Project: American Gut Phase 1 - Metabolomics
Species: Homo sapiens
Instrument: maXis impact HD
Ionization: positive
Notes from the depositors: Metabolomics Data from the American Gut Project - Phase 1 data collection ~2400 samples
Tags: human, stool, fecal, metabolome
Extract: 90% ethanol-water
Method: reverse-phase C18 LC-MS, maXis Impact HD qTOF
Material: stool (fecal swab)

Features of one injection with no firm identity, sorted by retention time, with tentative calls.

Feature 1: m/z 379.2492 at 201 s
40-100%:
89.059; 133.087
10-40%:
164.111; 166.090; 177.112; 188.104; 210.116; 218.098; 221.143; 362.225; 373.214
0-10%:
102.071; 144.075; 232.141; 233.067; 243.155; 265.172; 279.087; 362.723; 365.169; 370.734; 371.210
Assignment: Tentative composition C22H35O5+. This scan alone may not settle the call.

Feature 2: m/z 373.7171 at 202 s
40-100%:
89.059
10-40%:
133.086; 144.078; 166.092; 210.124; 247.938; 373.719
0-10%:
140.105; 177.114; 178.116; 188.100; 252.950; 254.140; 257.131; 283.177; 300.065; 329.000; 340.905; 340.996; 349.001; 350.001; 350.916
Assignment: By mass alone: 89.059 C4H9O2+. Possible markers: 89.059 (polyethylene glycol unit). No formula scored well. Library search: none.

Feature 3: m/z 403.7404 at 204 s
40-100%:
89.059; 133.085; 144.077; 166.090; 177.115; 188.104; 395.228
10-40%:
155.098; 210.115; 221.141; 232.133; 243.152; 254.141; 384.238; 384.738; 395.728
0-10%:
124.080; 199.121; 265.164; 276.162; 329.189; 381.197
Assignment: By mass alone: 89.059 C4H9O2+. Possible markers: 89.059 (polyethylene glycol unit). No formula scored well. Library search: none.

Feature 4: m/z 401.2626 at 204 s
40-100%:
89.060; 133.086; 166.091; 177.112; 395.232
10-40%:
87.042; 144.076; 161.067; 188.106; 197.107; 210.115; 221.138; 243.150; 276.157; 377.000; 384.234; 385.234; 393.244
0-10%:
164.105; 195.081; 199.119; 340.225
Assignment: Tentative composition C20H37N2O6+. This scan alone may not settle the call. (p = 0.53).
Fragment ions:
89.060: C4H9O2+
188.106: C12H14NO+
195.081: C14H11O+
197.107: C13H13N2+
210.115: C14H14N2+•
221.138: C10H21O5+
385.234: C19H33N2O6+ loss of CH4

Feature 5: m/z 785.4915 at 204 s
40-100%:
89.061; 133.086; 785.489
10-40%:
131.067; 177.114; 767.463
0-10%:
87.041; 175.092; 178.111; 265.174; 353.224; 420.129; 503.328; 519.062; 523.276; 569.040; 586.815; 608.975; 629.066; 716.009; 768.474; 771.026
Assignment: Tentative composition C34H74NO18+. What was isolated is the M+1 isotope of that ion. (p = 0.62)

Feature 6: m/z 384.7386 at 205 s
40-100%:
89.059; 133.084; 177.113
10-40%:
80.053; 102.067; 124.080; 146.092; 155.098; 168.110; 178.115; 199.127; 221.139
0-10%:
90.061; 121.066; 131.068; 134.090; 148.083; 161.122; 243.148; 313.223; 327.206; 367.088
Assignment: By mass alone: 146.092 C5H12N3O2+, 89.059 C4H9O2+. Possible markers: 89.059 (polyethylene glycol unit). No formula scored well. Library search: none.

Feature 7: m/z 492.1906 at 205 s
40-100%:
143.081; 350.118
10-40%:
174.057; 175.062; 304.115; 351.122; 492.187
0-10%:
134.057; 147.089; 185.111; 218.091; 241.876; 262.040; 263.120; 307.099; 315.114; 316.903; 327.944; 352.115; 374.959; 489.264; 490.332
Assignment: Likely CCN1CCN(C(=O)NC(C(=O)NCC2NC(C(=O)O)C(C)(C)S2)c2ccccc2)C(=O)C1=O (C22H29N5O6S, [M+H]+). Likely class: Carboxylic acids and derivatives. (p = 0.73).
Structure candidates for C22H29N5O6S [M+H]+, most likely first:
0.73 CCN1CCN(C(=O)NC(C(=O)NCC2NC(C(=O)O)C(C)(C)S2)c2ccccc2)C(=O)C1=O
0.27 not listed
Fragment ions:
143.081: C6H11N2O2+
175.062: C10H9NO2+•
185.111: C9H17N2S+
218.091: C11H12N3O2+
263.120: C14H19N2OS+
304.115: C20H18NS+
307.099: C16H19O4S+
352.115: C20H18NO5+
492.187: C22H30N5O6S+ precursor

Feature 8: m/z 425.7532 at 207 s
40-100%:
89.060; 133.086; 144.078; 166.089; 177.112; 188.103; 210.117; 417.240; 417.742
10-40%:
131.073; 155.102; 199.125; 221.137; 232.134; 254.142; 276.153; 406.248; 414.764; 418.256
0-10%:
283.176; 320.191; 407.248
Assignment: By mass alone: 89.060 C4H9O2+. Possible markers: 89.060 (polyethylene glycol unit). No formula scored well. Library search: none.
